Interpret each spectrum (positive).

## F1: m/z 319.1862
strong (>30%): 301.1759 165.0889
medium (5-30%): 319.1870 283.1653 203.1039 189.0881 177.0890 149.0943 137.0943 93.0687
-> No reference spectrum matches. Formula: undetermined. Mass differences fit H2O to 301.1759, 2 H2O to 283.1653. RT = 6.0 min

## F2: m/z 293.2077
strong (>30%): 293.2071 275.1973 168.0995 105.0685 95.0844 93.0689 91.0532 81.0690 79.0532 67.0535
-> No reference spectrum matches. Formula: undetermined. Mass differences fit H2O to 275.1973. RT = 5.9 min

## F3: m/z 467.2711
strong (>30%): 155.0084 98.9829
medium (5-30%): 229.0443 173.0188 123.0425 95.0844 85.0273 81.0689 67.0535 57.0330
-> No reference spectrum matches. Formula: undetermined. By mass alone: 57.0330 C3H5O+. RT = 5.7 min

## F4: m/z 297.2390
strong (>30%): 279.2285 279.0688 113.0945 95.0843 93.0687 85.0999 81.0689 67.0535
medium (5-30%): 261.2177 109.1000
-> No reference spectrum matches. Formula: undetermined. Mass differences fit H2O to 279.2285, 2 H2O to 261.2177. RT = 5.7 min

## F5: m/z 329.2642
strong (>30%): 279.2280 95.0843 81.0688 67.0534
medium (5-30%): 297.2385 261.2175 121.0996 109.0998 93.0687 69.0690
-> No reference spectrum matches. Formula: undetermined. Mass differences fit CH4O to 297.2385. RT = 6.1 min

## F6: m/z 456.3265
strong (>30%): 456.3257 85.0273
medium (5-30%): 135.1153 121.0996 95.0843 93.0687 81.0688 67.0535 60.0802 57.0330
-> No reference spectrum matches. Formula: undetermined. By mass alone: 60.0802 C3H10N+, 57.0330 C3H5O+. RT = 5.9 min

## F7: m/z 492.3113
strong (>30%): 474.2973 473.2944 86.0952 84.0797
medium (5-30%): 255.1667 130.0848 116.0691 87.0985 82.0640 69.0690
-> Ion formula probably C31H42NO4+. This spectrum alone may not be enough to confirm it. RT = 5.7 min

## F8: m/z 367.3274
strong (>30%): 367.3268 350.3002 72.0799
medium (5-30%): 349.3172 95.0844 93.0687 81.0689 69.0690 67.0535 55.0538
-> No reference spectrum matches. Formula: undetermined. Mass differences fit NH3 to 350.3002, H2O to 349.3172. By mass alone: 55.0538 C4H7+. RT = 5.8 min

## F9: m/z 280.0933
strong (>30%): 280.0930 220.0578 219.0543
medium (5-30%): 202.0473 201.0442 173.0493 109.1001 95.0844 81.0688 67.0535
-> Ion formula probably C8H20NNaO6P+. This spectrum alone may not be enough to confirm it. RT = 5.8 min

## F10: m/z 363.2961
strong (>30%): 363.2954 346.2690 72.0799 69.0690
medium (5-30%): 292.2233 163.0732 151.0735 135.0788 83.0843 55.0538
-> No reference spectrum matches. Formula: undetermined. Mass differences fit NH3 to 346.2690. By mass alone: 55.0538 C4H7+. RT = 5.8 min

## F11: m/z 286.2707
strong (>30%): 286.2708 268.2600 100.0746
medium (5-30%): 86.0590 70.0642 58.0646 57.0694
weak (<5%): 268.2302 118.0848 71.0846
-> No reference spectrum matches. Formula: undetermined. Mass differences fit H2O to 268.2600. By mass alone: 58.0646 C3H8N+, 57.0694 C4H9+. RT = 6.2 min

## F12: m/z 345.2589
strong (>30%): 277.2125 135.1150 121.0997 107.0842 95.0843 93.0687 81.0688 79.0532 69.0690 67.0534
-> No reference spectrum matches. Formula: undetermined. RT = 6.0 min

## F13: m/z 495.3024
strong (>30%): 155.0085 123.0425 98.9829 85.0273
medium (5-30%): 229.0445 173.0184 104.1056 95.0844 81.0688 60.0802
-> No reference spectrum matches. Formula: undetermined. By mass alone: 60.0802 C3H10N+. RT = 5.9 min

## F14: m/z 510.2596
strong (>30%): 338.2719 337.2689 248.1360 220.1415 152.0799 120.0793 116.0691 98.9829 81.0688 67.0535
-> Ion formula probably C26H37N3NaO6+. Another ion of the same compound would help confirm this. Confidence 0.57. RT = 5.8 min.
Peaks: m/z 338.2719 C23H34N2+•; m/z 220.1415 C10H19N3NaO+; m/z 152.0799 C5H11N3NaO+; m/z 120.0793 C6H11NNa+; m/z 67.0535 C5H7+

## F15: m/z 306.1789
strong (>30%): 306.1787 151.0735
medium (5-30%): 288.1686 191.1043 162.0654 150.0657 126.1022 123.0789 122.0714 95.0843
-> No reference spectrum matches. Formula: undetermined. By mass alone: 126.1022 C6H12N3+, 122.0714 C6H8N3+. RT = 6.2 min

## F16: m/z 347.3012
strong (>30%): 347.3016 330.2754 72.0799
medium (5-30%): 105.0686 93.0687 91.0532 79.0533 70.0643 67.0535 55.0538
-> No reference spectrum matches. Formula: undetermined. By mass alone: 55.0538 C4H7+. RT = 5.8 min

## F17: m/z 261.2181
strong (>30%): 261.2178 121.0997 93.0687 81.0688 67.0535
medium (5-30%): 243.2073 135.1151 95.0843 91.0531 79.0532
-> Ion formula probably C13H29N2O3+. This spectrum alone may not be enough to confirm it. RT = 6.3 min

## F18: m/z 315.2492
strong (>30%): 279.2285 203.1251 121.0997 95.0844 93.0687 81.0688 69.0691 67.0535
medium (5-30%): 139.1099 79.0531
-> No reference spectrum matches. Formula: undetermined. Mass differences fit 2 H2O to 279.2285. RT = 5.7 min

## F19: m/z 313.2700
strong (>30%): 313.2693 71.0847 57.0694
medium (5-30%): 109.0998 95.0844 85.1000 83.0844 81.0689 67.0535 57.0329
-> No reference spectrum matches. Formula: undetermined. By mass alone: 57.0694 C4H9+, 57.0329 C3H5O+. RT = 6.2 min

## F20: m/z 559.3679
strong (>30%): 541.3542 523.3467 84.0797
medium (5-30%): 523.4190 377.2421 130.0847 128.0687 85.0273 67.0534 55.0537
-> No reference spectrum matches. Formula: undetermined. Mass differences fit 2 H2O to 523.3467. By mass alone: 55.0537 C4H7+. RT = 6.0 min

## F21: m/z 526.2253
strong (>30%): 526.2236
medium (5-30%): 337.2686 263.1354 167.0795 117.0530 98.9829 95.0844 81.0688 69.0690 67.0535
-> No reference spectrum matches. Formula: undetermined. RT = 6.2 min

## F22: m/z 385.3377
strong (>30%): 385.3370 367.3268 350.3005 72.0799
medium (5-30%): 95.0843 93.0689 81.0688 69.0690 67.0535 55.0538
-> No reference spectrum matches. Formula: undetermined. Mass differences fit H2O to 367.3268, H2O + NH3 to 350.3005. By mass alone: 55.0538 C4H7+. RT = 5.8 min

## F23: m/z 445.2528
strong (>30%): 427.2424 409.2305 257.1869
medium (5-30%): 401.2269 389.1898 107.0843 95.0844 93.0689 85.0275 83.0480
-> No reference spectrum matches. Candidate ion formulas, none certain: C19H38N2NaO8+ (score 0.18, explains 64%). Mass differences fit H2O to 427.2424, 2 H2O to 409.2305, C4H8 to 389.1898. RT = 5.9 min

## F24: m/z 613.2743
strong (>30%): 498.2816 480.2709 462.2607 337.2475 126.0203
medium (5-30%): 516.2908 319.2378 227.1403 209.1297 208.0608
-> Ion formula probably C26H47N2O10S2+. What was isolated is the M+2 isotope of that ion. Confidence 0.71. RT = 6.1 min

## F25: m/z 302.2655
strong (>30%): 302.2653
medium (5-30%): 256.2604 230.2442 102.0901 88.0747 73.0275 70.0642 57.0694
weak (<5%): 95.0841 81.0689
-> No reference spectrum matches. Formula: undetermined. Mass differences fit CH2O2 to 256.2604. By mass alone: 57.0694 C4H9+. RT = 6.0 min

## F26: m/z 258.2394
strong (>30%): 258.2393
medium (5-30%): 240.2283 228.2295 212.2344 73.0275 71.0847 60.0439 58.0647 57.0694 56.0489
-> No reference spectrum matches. Formula: undetermined. Mass differences fit H2O to 240.2283, CH2O to 228.2295, CH2O2 to 212.2344. By mass alone: 58.0647 C3H8N+, 57.0694 C4H9+, 56.0489 C3H6N+. RT = 6.0 min

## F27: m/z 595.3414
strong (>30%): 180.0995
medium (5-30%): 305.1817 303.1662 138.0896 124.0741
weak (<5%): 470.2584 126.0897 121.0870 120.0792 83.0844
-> Ion formula C33H45N4O6+; adduct and structure open. Class: Tetrapyrroles and derivatives. What was isolated is the M+2 isotope of that ion. Confidence 0.95. RT = 6.0 min

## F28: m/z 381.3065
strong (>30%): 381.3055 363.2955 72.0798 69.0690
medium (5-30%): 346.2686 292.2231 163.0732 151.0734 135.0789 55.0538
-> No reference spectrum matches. Formula: undetermined. Mass differences fit H2O to 363.2955, H2O + NH3 to 346.2686. By mass alone: 55.0538 C4H7+. RT = 5.8 min

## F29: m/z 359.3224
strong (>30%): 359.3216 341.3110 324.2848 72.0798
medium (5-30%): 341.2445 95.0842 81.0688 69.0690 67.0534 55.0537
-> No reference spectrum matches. Formula: undetermined. Mass differences fit H2O to 341.3110, H2O + NH3 to 324.2848. By mass alone: 55.0537 C4H7+. RT = 5.7 min

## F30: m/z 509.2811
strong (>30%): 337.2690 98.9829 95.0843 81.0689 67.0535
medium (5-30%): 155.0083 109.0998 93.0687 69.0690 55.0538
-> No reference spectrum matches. Formula: undetermined. By mass alone: 55.0538 C4H7+. RT = 5.9 min

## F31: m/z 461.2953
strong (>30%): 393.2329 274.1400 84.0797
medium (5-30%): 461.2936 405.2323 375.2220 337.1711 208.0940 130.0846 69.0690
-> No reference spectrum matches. Formula: undetermined. Mass differences fit C4H8 to 405.2323, C5H8 to 393.2329. RT = 5.7 min

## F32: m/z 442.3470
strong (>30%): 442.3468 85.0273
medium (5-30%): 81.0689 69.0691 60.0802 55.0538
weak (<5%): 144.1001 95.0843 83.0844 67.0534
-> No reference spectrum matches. Formula: undetermined. By mass alone: 60.0802 C3H10N+, 55.0538 C4H7+. RT = 6.0 min

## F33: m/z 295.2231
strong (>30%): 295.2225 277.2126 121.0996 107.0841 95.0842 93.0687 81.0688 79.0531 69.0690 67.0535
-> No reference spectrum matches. Formula: undetermined. Mass differences fit H2O to 277.2126. RT = 6.1 min

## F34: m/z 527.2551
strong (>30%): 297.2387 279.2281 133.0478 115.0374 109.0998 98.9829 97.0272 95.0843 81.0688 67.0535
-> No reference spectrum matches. Formula: undetermined. RT = 5.8 min

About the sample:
Organism: Mus musculus
Mass spectrometer: Q Exactive
Study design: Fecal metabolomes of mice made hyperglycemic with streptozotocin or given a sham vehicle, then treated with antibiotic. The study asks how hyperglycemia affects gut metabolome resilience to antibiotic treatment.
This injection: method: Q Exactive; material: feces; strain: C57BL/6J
Title: Hyperglycemic Gut Antibiotic Resilience
MassIVE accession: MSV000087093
